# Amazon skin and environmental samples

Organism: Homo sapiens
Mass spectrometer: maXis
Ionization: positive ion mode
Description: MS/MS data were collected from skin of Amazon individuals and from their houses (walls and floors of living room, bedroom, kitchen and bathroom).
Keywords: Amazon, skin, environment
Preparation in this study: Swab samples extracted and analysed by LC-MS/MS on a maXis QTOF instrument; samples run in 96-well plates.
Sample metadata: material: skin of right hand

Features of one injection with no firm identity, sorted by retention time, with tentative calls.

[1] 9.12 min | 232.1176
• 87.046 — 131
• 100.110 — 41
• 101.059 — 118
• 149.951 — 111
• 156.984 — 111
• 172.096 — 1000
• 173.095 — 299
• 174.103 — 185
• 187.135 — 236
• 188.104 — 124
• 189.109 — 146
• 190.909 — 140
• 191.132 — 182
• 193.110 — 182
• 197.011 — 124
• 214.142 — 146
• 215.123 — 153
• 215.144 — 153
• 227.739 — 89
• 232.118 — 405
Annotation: Composition C10H18NO5+; not identified further. A better scan would help confirm this.

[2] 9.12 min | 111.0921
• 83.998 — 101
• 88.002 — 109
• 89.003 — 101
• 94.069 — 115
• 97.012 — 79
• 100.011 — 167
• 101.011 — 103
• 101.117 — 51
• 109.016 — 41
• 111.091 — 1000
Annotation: Ion formula probably C6H11N2+. A better scan would help confirm this.

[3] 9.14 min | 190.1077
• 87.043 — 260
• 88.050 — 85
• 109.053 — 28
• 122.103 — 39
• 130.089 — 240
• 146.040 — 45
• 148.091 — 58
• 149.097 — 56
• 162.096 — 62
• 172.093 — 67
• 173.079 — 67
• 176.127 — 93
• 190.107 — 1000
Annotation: Composition C8H16NO4+; not identified further.
